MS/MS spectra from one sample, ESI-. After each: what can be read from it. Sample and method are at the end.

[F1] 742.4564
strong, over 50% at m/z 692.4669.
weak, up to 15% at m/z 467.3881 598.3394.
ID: Ion formula probably C40H70ClNO7P-. This scan alone may not settle the call. RT = 2.9 min CE 30.

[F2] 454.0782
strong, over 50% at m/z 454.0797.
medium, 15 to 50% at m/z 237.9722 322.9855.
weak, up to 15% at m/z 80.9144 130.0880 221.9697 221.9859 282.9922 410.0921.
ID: Small ions: 130.0880 C6H12NO2-. Formula candidates: C19H20NO10S- (91% of fragment height). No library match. RT = 2.8 min CE 30.

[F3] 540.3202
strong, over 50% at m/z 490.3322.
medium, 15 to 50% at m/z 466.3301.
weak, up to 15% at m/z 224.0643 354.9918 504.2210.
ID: Composition C26H52ClNO6P-; not identified further. Another ion of the same compound would help confirm this. RT = 2.9 min CE 30.

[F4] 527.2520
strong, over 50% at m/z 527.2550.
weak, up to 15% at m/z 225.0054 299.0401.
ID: Lipid SQMG 14:0 (C23H44O11S, [M-H]-); chains and positions are not fixed. Confidence 0.96. RT = 2.8 min CE 30.
Assigned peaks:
225.0054: C9H5O7-
527.2550: precursor

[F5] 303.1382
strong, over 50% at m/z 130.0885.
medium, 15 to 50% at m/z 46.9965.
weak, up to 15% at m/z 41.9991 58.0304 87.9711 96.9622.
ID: Likely formula C13H24N2O4S ([M-H]-, ion C13H23N2O4S-). Class: Carboxylic acids and derivatives. This scan alone may not settle the call. Confidence 0.93. RT = 2.8 min CE 30.
Assigned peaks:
41.9991: CNO-
46.9965: CH3S-
58.0304: C2H4NO-
130.0885: C6H12NO2-
Possible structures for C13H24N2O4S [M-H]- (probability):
N-acetyl-methionyl-isoleucine, CCC(C)C(NC(=O)C(CCSC)NC(C)=O)C(=O)O: 14%
N-acetyl-methionyl-leucine, CSCCC(NC(C)=O)C(=O)NC(CC(C)C)C(=O)O: 10%
not listed: 76%

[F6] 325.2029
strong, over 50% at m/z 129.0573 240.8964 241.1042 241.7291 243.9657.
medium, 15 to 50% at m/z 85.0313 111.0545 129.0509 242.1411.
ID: Composition C18H29O5-; not identified further. This scan alone may not settle the call. Some main peaks are unassigned, so the spectrum may be mixed. RT = 2.9 min CE 30.

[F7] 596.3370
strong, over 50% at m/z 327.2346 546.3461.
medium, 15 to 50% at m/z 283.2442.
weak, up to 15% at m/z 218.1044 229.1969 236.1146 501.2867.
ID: [M+Cl]- of C32H51NO7; a weak lead is LDGCC 22:6, CCC=CCC=CCC=CCC=CCC=CCC=CCCC(=O)OCC(O)COC(OCC[N+](C)(C)C)C(=O)[O-] or something close to it. Confidence 0.52. RT = 2.9 min CE 30.
Assigned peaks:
218.1044: C9H16NO5-
283.2442: C21H31-
327.2346: C22H31O2-
546.3461: C31H48NO7- (loss of CH3Cl)

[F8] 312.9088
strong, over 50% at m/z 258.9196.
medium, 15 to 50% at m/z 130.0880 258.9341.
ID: Reads as inorganic or metal-containing ion. This scan alone may not settle the call. Confidence 0.78. RT = 2.8 min CE 30.

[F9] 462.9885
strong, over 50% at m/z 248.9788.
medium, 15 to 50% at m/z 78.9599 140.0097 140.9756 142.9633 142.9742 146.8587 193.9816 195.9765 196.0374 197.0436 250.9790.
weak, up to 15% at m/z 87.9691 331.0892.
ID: Reads as inorganic or metal-containing ion. Confidence 0.80. The spectrum may be mixed. RT = 2.8 min CE 30.

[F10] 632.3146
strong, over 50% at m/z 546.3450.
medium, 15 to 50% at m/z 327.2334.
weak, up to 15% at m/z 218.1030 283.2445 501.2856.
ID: Formula candidates: C31H51ClNO10- (94% of fragment height). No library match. RT = 3.0 min CE 30.

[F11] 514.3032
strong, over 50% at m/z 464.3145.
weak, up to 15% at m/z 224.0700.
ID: Likely formula C24H50NO6P ([M+Cl]-, ion C24H50ClNO6P-). Confidence 0.71. RT = 3.0 min CE 30.

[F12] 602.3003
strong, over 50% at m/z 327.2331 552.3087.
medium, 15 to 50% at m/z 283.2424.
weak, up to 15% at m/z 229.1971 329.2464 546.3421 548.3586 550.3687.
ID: Tentatively the lipid LPC 22:6 (C30H50NO7P, [M+Cl]-). Confidence 0.67. RT = 2.9 min CE 30.
Assigned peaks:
283.2424: C21H31-
327.2331: C22H31O2-

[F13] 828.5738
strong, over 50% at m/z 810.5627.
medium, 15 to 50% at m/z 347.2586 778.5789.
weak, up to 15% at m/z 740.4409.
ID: Ion formula probably C45H83NO10P-. Confidence 0.72. RT = 2.7 min CE 30.
Assigned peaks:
347.2586: C22H35O3-
810.5627: C45H81NO9P- (loss of H2O)

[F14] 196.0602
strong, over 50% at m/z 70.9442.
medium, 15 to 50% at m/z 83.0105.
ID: Ion formula probably C9H10NO4-. This scan alone may not settle the call. Some main peaks are unassigned, so the spectrum may be mixed. RT = 2.7 min CE 30.

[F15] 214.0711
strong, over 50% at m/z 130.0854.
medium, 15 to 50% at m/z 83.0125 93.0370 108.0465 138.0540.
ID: Ion formula probably C9H12NO5-. Another ion of the same compound would help confirm this. Some main peaks are unassigned, so the spectrum may be mixed. RT = 3.0 min CE 30.

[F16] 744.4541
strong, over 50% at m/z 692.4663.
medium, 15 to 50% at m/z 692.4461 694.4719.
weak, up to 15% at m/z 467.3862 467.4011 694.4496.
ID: Ion formula probably C40H70ClNO7P-. What was isolated is the M+2 isotope of that ion. RT = 2.9 min CE 30.

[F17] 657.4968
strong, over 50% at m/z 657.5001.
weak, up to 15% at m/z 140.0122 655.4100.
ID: Tentatively the lipid PE-Cer 34:2;O2 (C36H71N2O6P, [M-H]-). Confidence 0.63. RT = 2.8 min CE 30.
Assigned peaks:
140.0122: C2H7NO4P-
657.5001: precursor

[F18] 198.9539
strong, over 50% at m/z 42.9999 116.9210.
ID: Reads as inorganic or metal-containing ion. This scan alone may not settle the call. Confidence 0.78. RT = 2.7 min CE 30.

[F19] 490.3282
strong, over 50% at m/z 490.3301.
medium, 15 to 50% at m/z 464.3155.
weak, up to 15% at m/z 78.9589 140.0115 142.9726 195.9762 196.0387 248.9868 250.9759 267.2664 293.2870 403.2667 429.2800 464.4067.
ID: Tentatively the lipid LPE O-20:2 (C25H50NO6P, [M-H]-). This scan alone may not settle the call. Confidence 0.61. RT = 3.0 min CE 30.
Assigned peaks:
78.9589: O3P-
140.0115: C2H7NO4P-
196.0387: C5H11NO5P-
293.2870: C20H37O-
429.2800: C23H42O5P- (loss of C2H7NO)
464.3155: C23H47NO6P- (loss of C2H2)
490.3301: precursor

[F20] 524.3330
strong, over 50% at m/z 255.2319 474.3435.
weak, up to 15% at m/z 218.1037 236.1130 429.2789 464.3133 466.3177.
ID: Composition C25H51NO8P-; not identified further. Class: Glycerophospholipids. Another ion of the same compound would help confirm this. Confidence 0.97. RT = 3.0 min CE 30.
Assigned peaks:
218.1037: C9H16NO5-
255.2319: C16H31O2-
464.3133: C23H47NO6P- (loss of C2H4O2)

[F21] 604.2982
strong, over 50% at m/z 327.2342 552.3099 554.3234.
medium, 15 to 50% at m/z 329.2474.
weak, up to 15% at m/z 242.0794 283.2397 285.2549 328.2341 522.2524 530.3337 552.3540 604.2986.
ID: Ion formula probably C30H50ClNO7P-. What was isolated is the M+2 isotope of that ion. Confidence 0.79. RT = 3.0 min CE 30.

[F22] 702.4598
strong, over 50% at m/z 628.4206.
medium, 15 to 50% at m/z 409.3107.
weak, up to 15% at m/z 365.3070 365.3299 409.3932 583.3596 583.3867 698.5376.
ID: Likely formula C38H61NO7 ([M+CH3COO]-, ion C40H64NO9-). Confidence 0.71. RT = 2.8 min CE 30.
Assigned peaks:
409.3107: C28H41O2-
628.4206: C37H58NO7- (loss of C3H6O2)
Possible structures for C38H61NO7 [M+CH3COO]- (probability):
CCC=CCC=CCC=CCC=CCC=CCC=CCC=CCCCCCC(=O)OCC(O)COC(OCC[N+](C)(C)C)C(=O)[O-]: 48%
not listed: 52%

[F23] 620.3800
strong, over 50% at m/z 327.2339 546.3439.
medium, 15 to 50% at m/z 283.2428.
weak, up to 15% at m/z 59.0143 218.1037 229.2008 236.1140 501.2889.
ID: Formula candidates: C34H54NO9- (96% of fragment height). Top candidate: [M-H]- of C34H55NO9. If C34H54NO9-: peaks explained: 546.3439 C31H48NO7-, 327.2339 C22H31O2-, 283.2428 C21H31-, 218.1037 C9H16NO5-, 59.0143 C2H3O2-. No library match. RT = 2.9 min CE 30.

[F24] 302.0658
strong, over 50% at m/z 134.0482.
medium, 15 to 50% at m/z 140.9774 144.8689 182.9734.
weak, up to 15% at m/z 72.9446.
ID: [M+Cl]- of C10H13N5O4; best candidate, uncertain: Adenosine, Nc1ncnc2c1ncn2C1OC(CO)C(O)C1O. Confidence 0.63. RT = 2.7 min CE 30.
Possible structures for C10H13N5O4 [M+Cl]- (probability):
Adenosine, Nc1ncnc2c1ncn2C1OC(CO)C(O)C1O: 63%
not listed: 37%

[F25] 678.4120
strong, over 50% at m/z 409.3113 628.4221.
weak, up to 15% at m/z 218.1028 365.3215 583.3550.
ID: [M+Cl]- of C38H61NO7; a weak lead is CCC=CCC=CCC=CCC=CCC=CCC=CCC=CCCCCCC(=O)OCC(O)COC(OCC[N+](C)(C)C)C(=O)[O-] or something close to it. Confidence 0.66. RT = 2.8 min CE 30.
Assigned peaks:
365.3215: C27H41-
583.3550: C36H52ClO4- (loss of C2H9NO3)
628.4221: C37H58NO7- (loss of CH3Cl)

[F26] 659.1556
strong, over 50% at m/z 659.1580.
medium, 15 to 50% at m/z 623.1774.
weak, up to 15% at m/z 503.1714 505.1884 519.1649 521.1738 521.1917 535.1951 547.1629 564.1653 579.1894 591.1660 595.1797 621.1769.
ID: Precursor loses HCl to 623.1774, HPO3 to 579.1894. No confident formula. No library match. RT = 2.9 min CE 30.

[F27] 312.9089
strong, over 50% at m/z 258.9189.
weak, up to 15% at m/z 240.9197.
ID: Reads as inorganic or metal-containing ion. This scan alone may not settle the call. Confidence 0.78. RT = 2.7 min CE 30.

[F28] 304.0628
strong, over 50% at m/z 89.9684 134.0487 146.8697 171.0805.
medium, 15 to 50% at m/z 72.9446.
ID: Reads as inorganic or metal-containing ion. This scan alone may not settle the call. Confidence 0.78. RT = 2.8 min CE 30.

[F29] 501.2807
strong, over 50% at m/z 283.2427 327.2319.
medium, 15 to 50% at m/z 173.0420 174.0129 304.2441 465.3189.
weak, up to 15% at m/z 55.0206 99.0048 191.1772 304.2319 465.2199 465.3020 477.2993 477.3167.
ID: Ion formula probably C29H41O7-. This scan alone may not settle the call. Confidence 0.71. RT = 2.9 min CE 30.
Assigned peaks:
283.2427: C21H31-
327.2319: C22H31O2-

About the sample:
Study organism: Galaxea fascicularis, Clavularia inflata
Acquired on: ABI Sciex 6600 TripleTOF
Study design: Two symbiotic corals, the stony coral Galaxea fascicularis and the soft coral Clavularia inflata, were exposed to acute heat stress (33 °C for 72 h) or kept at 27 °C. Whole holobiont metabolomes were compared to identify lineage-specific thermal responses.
Material: whole coral holobiont
Treatment: heat stress (33 °C)
Method: HILIC, negative mode
Time: 72 h
Sample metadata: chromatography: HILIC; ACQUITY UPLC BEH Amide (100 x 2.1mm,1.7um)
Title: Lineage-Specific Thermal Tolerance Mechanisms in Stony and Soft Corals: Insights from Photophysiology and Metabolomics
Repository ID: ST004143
